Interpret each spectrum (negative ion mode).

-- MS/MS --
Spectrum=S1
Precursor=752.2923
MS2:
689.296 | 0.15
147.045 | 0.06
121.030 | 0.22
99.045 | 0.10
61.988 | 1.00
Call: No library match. No confident formula. Small ions: 99.045 C5H7O2-. Energy setting: 27.5.

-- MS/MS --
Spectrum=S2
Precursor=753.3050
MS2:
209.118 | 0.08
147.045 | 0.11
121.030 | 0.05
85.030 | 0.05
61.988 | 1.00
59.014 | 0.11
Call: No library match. Formula candidates: C30H49N4O18-, score 0.43. Small ions: 85.030 C4H5O2-, 59.014 C2H3O2-. Energy setting: 27.5.

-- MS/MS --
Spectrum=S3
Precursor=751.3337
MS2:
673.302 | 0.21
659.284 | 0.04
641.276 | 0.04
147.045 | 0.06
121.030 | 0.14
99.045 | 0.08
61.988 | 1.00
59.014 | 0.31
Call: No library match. No confident formula. Small ions: 99.045 C5H7O2-, 59.014 C2H3O2-. Energy setting: 27.5.

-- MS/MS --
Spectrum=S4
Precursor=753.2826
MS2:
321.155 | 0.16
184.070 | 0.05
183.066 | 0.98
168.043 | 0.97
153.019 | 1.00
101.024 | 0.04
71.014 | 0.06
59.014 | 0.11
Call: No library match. No confident formula. Small ions: 71.014 C3H3O2-, 59.014 C2H3O2-. Energy setting: 27.5.

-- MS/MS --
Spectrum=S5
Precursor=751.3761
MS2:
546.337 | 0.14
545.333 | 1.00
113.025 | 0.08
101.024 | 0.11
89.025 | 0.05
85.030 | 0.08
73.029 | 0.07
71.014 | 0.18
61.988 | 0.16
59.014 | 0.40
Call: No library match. Formula candidates: C48H51N2O6-, score 0.17. Small ions: 113.025 C5H5O3-, 101.024 C4H5O3-, 89.025 C3H5O3-, 85.030 C4H5O2-, 73.029 C3H5O2-, 71.014 C3H3O2-, 59.014 C2H3O2-. Energy setting: 27.5.

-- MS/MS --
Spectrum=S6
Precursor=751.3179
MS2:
719.350 | 0.07
614.267 | 0.09
613.265 | 0.42
604.322 | 0.08
603.318 | 0.47 C33H47O10- (loss of C4H4O6)
453.265 | 0.09 C28H37O5-
209.118 | 0.30 C12H17O3-
197.119 | 0.07 C11H17O3-
169.123 | 0.04 C10H17O2-
147.045 | 0.06 C9H7O2-
101.024 | 0.07 C4H5O3-
99.045 | 0.05 C5H7O2-
89.024 | 0.08 C3H5O3-
85.029 | 0.08 C4H5O2-
72.993 | 0.05 C2HO3-
71.014 | 0.13 C3H3O2-
61.988 | 1.00
59.014 | 0.88 C2H3O2-
Call: Tentative composition C37H51O16-. Energy setting: 27.5.

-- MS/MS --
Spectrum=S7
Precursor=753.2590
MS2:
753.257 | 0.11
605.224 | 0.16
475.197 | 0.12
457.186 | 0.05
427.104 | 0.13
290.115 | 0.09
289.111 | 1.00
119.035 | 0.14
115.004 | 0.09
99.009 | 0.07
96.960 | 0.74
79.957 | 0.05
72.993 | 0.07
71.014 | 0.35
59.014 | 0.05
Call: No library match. No confident formula. Small ions: 119.035 C4H7O4-, 115.004 C4H3O4-, 99.009 C4H3O3-, 72.993 C2HO3-, 71.014 C3H3O2-. Energy setting: 27.5.

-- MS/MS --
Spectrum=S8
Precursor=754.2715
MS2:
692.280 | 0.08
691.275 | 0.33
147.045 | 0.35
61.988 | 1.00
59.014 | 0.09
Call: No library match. No confident formula. Small ions: 59.014 C2H3O2-. Energy setting: 27.5.

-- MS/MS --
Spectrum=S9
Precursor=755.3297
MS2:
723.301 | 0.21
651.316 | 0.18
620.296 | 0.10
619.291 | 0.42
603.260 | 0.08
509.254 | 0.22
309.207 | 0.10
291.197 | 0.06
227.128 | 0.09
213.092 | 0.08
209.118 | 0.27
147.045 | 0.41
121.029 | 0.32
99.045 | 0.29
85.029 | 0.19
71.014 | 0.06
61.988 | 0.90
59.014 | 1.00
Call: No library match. Formula candidates: C41H47N4O10-, score 0.14. Small ions: 121.029 C7H5O2-, 99.045 C5H7O2-, 85.029 C4H5O2-, 71.014 C3H3O2-, 59.014 C2H3O2-. Energy setting: 27.5.

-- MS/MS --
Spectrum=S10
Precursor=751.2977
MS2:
719.271 | 0.16 C39H43O13- (loss of CH4O)
492.195 | 0.05
491.192 | 0.39
211.061 | 0.06 C10H11O5-
193.050 | 0.08
149.061 | 0.06 C9H9O2-
147.045 | 0.62 C9H7O2-
123.045 | 0.06 C7H7O2-
121.066 | 0.05 C8H9O-
121.030 | 0.10 C7H5O2-
111.045 | 0.08 C6H7O2-
99.009 | 0.28 C4H3O3-
87.045 | 0.53 C4H7O2-
85.029 | 0.06 C4H5O2-
72.993 | 0.05 C2HO3-
71.014 | 0.12 C3H3O2-
61.988 | 1.00
59.014 | 0.30 C2H3O2-
Call: Ion formula C40H47O14-; adduct and structure open. Energy setting: 27.5.

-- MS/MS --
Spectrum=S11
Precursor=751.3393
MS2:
366.149 | 0.08
365.145 | 1.00
321.120 | 0.09 C13H21O9-
265.093 | 0.06 C10H17O8-
247.082 | 0.04 C10H15O7-
159.066 | 0.05 C7H11O4-
117.056 | 0.22 C5H9O3-
115.040 | 0.08 C5H7O3-
103.040 | 0.21 C4H7O3-
97.030 | 0.04 C5H5O2-
87.045 | 0.16 C4H7O2-
85.030 | 0.13 C4H5O2-
73.030 | 0.19 C3H5O2-
71.014 | 0.06 C3H3O2-
59.014 | 0.10 C2H3O2-
Call: Tentative composition C34H55O18-. Energy setting: 27.5.

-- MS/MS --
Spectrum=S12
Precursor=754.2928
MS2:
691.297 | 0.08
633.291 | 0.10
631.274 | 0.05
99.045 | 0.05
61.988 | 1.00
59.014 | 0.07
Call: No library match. Formula candidates: C28H53NO20P-, score 0.15. Small ions: 59.014 C2H3O2-. Energy setting: 27.5.

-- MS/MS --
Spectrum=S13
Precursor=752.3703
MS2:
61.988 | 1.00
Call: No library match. Formula candidates: C34H58NO17-, score 0.84; C47H50N3O6-, score 0.12. Energy setting: 27.5.

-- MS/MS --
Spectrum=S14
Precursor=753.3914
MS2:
710.399 | 0.09
709.401 | 0.54 C34H61O15- (loss of CO2)
668.392 | 0.10
667.391 | 0.60 C32H59O14- (loss of C3H2O3)
650.383 | 0.17
649.380 | 1.00
505.337 | 0.09
487.328 | 0.12 C26H47O8-
161.045 | 0.07 C6H9O5-
113.025 | 0.27 C5H5O3-
101.024 | 0.30 C4H5O3-
99.009 | 0.08 C4H3O3-
89.024 | 0.17 C3H5O3-
85.030 | 0.29 C4H5O2-
83.014 | 0.09 C4H3O2-
73.029 | 0.14 C3H5O2-
71.014 | 0.62 C3H3O2-
59.014 | 0.79 C2H3O2-
Call: C35H61O17-; most likely C35H62O17 as [M-H]-. No structure assigned. Energy setting: 27.5.

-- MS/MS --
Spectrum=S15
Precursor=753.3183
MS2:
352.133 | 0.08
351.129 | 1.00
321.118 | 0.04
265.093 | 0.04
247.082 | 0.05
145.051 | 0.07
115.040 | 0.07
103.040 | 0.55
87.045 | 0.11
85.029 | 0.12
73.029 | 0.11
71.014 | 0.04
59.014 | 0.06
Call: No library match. No confident formula. Small ions: 115.040 C5H7O3-, 103.040 C4H7O3-, 87.045 C4H7O2-, 85.029 C4H5O2-, 73.029 C3H5O2-, 59.014 C2H3O2-. Energy setting: 27.5.

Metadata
Species named by the depositors: Melia azedarach
Acquired on: Q Exactive
Dataset: Reference metabolome of Melia azedarach, several tissues, redundant spectra removed
